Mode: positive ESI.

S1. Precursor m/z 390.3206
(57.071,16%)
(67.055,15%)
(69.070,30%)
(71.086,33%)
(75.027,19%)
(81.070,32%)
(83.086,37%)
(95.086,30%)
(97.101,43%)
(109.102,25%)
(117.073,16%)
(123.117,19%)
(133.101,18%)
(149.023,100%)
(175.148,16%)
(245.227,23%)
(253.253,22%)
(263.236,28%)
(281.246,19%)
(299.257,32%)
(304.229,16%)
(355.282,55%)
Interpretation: Ion C21H44NO5+, likely [M+NH4]+ of C21H40O5; structure open. Confidence 0.96. It comes off at 9.9 min.
Peak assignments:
- 299.257 = C18H35O3+ loss of C3H9NO2
- 281.246 = C18H33O2+
- 263.236 = C18H31O+
- 253.253 = C17H33O+
- 245.227 = C18H29+
- 175.148 = C13H19+
- 133.101 = C10H13+
- 123.117 = C9H15+
- 109.102 = C8H13+
- 97.101 = C7H13+
- 95.086 = C7H11+
- 83.086 = C6H11+
- 81.070 = C6H9+
- 71.086 = C5H11+
- 69.070 = C5H9+
- 67.055 = C5H7+
- 57.071 = C4H9+

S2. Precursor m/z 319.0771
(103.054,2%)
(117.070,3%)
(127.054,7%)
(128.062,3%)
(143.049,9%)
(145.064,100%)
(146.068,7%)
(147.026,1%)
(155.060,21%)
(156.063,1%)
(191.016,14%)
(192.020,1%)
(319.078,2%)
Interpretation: [M+H]+ of C20H14O2S; a weak lead is 2-naphthalen-1-ylsulfonylnaphthalene, O=S(=O)(c1ccc2ccccc2c1)c1cccc2ccccc12 or something close to it. Confidence 0.50. It comes off at 9.9 min.
Peak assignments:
- 319.078 = precursor
- 191.016 = C10H7O2S+
- 145.064 = C10H9O+
- 143.049 = C10H7O+
- 127.054 = C10H7+
Possible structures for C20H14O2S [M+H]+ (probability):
- 18% 2-naphthalen-2-ylsulfonylnaphthalene, O=S(=O)(c1ccc2ccccc2c1)c1ccc2ccccc2c1
- 15% 1-naphthalen-1-ylsulfonylnaphthalene, O=S(=O)(c1cccc2ccccc12)c1cccc2ccccc12
- 10% 2-naphthalen-1-ylsulfonylnaphthalene, O=S(=O)(c1ccc2ccccc2c1)c1cccc2ccccc12
- 57% none of these

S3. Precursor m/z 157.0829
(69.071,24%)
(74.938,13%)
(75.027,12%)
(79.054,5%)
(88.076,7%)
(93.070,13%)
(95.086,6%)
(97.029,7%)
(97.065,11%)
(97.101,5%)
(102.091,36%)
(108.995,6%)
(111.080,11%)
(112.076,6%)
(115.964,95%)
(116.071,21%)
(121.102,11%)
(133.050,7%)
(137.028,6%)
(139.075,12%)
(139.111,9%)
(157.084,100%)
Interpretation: Best ion formula, uncertain: C6H14NaO3+. Another ion of the same compound would help confirm this. Much of the strong signal is not assigned to this ion. It comes off at 9.9 min.

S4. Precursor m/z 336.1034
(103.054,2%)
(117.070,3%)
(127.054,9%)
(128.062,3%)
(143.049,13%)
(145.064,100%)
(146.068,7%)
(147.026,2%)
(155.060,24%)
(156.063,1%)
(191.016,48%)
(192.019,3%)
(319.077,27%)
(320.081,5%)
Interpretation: Best ion formula, uncertain: C20H18NO2S+. Confidence 0.61. It comes off at 9.9 min.
Peak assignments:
- 319.077 = C20H15O2S+ loss of NH3
- 191.016 = C10H7O2S+
- 145.064 = C10H9O+
- 143.049 = C10H7O+
- 127.054 = C10H7+
Possible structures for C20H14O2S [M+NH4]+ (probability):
- 21% 1-naphthalen-1-ylsulfonylnaphthalene, O=S(=O)(c1cccc2ccccc12)c1cccc2ccccc12
- 11% 2-naphthalen-2-ylsulfonylnaphthalene, O=S(=O)(c1ccc2ccccc2c1)c1ccc2ccccc2c1
- 6% 2-naphthalen-1-ylsulfonylnaphthalene, O=S(=O)(c1ccc2ccccc2c1)c1cccc2ccccc12
- 62% none of these

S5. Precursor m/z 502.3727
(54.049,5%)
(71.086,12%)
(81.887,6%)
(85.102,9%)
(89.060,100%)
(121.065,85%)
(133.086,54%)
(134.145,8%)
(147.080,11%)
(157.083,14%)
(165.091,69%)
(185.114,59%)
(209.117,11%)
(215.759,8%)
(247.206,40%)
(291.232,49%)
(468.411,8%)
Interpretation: [M+NH4]+ of C27H48O7; a weak lead is CCCCCCCCCc1ccc(OCCOCCOCCOCCOCCOCCO)cc1 or something close to it. Class: Phenol ethers. Confidence 0.52. It comes off at 9.9 min.
Peak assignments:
- 247.206 = C17H27O+
- 209.117 = C12H17O3+
- 165.091 = C10H13O2+
- 147.080 = C10H11O+
- 121.065 = C8H9O+
- 85.102 = C6H13+
- 71.086 = C5H11+
Possible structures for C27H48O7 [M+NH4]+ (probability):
- 41% CCCCCCCCCc1ccc(OCCOCCOCCOCCOCCOCCO)cc1
- 15% CCCCCCC(C)(C)c1ccc(OCCOCCOCCOCCOCCOCCO)cc1
- 5% CCCCCCCCCc1ccccc1OCCOCCOCCOCCOCCOCCO
- 39% none of these

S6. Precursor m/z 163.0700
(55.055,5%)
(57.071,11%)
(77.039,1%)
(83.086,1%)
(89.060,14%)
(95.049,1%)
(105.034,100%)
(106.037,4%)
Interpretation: Small ions: 89.060 C4H9O2+. It comes off at 9.9 min.

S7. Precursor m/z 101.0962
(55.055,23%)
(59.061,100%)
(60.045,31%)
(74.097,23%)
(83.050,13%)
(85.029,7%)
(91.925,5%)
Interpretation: Best ion formula, uncertain: C6H13O+. A better scan would help confirm this. Much of the strong signal is not assigned to this ion. It comes off at 9.9 min.

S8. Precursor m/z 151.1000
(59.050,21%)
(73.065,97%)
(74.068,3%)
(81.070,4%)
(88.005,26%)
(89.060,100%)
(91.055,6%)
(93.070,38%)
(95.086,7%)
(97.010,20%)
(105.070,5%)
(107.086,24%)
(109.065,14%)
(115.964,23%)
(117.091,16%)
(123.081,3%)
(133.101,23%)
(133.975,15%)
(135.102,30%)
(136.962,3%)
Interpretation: Small ions: 109.065 C7H9O+, 107.086 C8H11+, 95.086 C7H11+, 93.070 C7H9+, 91.055 C7H7+. It comes off at 10.0 min.

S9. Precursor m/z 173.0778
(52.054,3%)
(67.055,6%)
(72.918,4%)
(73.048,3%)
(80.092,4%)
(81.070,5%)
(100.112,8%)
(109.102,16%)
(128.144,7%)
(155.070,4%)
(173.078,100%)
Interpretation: Best ion formula, uncertain: C6H14NaO4+. It comes off at 10.0 min.

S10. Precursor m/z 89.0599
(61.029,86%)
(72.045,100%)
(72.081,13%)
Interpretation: Composition C4H9O2+; not identified further. A better scan would help confirm this. Much of the strong signal is not assigned to this ion. It comes off at 10.0 min.

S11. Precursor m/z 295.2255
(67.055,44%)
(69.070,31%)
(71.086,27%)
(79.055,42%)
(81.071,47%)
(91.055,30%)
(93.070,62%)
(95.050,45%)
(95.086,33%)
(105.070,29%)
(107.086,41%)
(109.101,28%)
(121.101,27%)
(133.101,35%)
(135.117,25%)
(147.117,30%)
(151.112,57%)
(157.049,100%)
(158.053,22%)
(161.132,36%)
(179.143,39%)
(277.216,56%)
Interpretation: Ion C18H31O3+, likely [M+H]+ of C18H30O3; structure open. Confidence 0.84. It comes off at 10.0 min.
Peak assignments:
- 277.216 = C18H29O2+ loss of H2O
- 179.143 = C12H19O+
- 161.132 = C12H17+
- 151.112 = C10H15O+
- 147.117 = C11H15+
- 135.117 = C10H15+
- 133.101 = C10H13+
- 121.101 = C9H13+
- 109.101 = C8H13+
- 107.086 = C8H11+
- 105.070 = C8H9+
- 95.086 = C7H11+
- 95.050 = C6H7O+
- 93.070 = C7H9+
- 91.055 = C7H7+
- 81.071 = C6H9+
- 79.055 = C6H7+
- 71.086 = C5H11+
- 69.070 = C5H9+
- 67.055 = C5H7+

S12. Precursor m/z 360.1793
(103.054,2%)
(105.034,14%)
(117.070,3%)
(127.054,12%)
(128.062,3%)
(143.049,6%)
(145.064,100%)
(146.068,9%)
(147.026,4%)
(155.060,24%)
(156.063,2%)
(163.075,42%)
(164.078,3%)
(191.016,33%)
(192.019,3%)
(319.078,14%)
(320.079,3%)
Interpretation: Ion C20H26NO5+, likely [M+NH4]+ of C20H22O5; structure open. Confidence 0.78. It comes off at 10.0 min.
Peak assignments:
- 163.075 = C10H11O2+
- 145.064 = C10H9O+
- 143.049 = C10H7O+
- 127.054 = C10H7+
- 105.034 = C7H5O+

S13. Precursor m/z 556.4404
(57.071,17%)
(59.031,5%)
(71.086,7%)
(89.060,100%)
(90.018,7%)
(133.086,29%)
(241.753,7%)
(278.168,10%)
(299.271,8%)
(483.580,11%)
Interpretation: [M+NH4]+ of C28H58O9; a weak lead is Octaethylene glycol monododecyl ether, CCCCCCCCCCCCOCCOCCOCCOCCOCCOCCOCCOCCO or something close to it. A better scan would help confirm this. Confidence 0.69. It comes off at 10.1 min.
Peak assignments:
- 133.086 = C6H13O3+
- 89.060 = C4H9O2+
- 71.086 = C5H11+
- 57.071 = C4H9+
Possible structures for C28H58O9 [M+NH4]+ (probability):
- 69% Octaethylene glycol monododecyl ether, CCCCCCCCCCCCOCCOCCOCCOCCOCCOCCOCCOCCO
- 31% none of these

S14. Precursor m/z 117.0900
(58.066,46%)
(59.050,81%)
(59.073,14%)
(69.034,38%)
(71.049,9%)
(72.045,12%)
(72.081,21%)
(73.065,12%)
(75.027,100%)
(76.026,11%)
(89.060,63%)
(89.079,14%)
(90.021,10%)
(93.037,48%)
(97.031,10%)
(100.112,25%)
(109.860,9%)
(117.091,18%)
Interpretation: Composition C6H13O2+; not identified further. Much of the strong signal is not assigned to this ion. It comes off at 10.1 min.

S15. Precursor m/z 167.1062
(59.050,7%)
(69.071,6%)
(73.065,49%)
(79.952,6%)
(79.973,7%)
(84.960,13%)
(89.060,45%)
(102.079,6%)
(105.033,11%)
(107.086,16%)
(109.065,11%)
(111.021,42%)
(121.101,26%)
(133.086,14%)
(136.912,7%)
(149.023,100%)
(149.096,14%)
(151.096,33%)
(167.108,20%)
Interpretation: Ion C10H15O2+, likely [M+H]+ of C10H14O2; structure open. It comes off at 10.1 min.

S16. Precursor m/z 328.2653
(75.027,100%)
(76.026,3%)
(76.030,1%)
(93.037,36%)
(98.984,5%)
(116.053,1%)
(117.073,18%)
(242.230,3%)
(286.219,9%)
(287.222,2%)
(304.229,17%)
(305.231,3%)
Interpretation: Ranked ion formulas (unconfirmed): C19H38NOS+ (67% of fragment height). The first would be C19H37NOS as [M+H]+. Assuming C19H38NOS+: main product ions: 286.219 C16H32NOS+, 117.073 C6H13S+, 93.037 C3H9OS+, 75.027 C3H7S+. It comes off at 10.1 min.

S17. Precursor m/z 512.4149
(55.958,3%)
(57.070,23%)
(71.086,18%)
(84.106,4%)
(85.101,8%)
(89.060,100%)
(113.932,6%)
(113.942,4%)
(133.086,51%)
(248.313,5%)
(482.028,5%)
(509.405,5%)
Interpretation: Likely Dodecylheptaglycol, CCCCCCCCCCCCOCCOCCOCCOCCOCCOCCOCCO or a close isomer (C26H54O8, [M+NH4]+). Confidence 0.72. It comes off at 10.1 min.
Peak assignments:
- 133.086 = C6H13O3+
- 89.060 = C4H9O2+
- 85.101 = C6H13+
- 71.086 = C5H11+
- 57.070 = C4H9+
Possible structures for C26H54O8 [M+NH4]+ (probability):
- 72% Dodecylheptaglycol, CCCCCCCCCCCCOCCOCCOCCOCCOCCOCCOCCO
- 28% none of these

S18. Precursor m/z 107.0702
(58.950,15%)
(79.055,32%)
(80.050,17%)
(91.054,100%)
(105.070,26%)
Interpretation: Composition C4H11O3+; not identified further. A better scan would help confirm this. Much of the strong signal is not assigned to this ion. It comes off at 10.1 min.

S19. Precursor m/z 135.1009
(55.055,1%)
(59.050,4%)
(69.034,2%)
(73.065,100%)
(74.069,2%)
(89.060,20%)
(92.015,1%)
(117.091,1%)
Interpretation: [M+H]+ of C6H14O3, probably 2-(2-Ethoxyethoxy)ethanol, CCOCCOCCO. Class: Organooxygen compounds. Confidence 0.80. It comes off at 10.1 min.
Peak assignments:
- 89.060 = C4H9O2+ loss of C2H6O
- 73.065 = C4H9O+ (piece *CCOCC)
- 59.050 = C3H7O+ loss of C3H8O2
Possible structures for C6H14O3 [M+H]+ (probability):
- 80% 2-(2-Ethoxyethoxy)ethanol, CCOCCOCCO
- 20% none of these

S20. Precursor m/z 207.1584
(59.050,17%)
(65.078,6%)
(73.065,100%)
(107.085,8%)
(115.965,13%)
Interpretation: Ion C10H23O4+, likely [M+H]+ of C10H22O4; structure open. Confidence 0.80. It comes off at 10.2 min.
Peak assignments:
- 107.085 = C8H11+
- 73.065 = C4H9O+
- 59.050 = C3H7O+
Possible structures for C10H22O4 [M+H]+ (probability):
- 35% COCC(C)OCC(C)OCC(C)O
- 65% none of these

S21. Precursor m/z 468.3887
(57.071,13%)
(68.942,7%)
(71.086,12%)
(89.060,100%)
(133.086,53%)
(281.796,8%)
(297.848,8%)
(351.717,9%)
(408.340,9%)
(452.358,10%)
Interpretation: [M+NH4]+ of C24H50O7; a weak lead is Hexaethylene glycol monododecyl ether, CCCCCCCCCCCCOCCOCCOCCOCCOCCOCCO or something close to it. Confidence 0.57. It comes off at 10.2 min.
Peak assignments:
- 452.358 = C23H50NO7+ loss of CH4
- 71.086 = C5H11+
- 57.071 = C4H9+
Possible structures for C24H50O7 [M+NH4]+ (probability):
- 57% Hexaethylene glycol monododecyl ether, CCCCCCCCCCCCOCCOCCOCCOCCOCCOCCO
- 43% none of these

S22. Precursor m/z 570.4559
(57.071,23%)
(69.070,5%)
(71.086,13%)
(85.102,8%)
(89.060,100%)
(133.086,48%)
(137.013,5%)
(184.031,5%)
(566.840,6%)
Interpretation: [M+NH4]+ of C29H60O9; a weak lead is CCCCCCCCCCCCCOCCOCCOCCOCCOCCOCCOCCOCCO or something close to it. Confidence 0.53. It comes off at 10.2 min.
Peak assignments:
- 133.086 = C6H13O3+
- 89.060 = C4H9O2+
- 85.102 = C6H13+
- 71.086 = C5H11+
- 69.070 = C5H9+
- 57.071 = C4H9+
Possible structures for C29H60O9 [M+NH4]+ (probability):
- 53% CCCCCCCCCCCCCOCCOCCOCCOCCOCCOCCOCCOCCO
- 5% CC(C)CCCCCCCCCCOCCOCCOCCOCCOCCOCCOCCOCCO
- 4% CCCCCCCCCCCC(C)OCCOCCOCCOCCOCCOCCOCCOCCO
- 38% none of these

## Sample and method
The study covers: Bacteria, Fungi
Mass spectrometer: Q Exactive Plus
Material: building material coupon swab
Setting: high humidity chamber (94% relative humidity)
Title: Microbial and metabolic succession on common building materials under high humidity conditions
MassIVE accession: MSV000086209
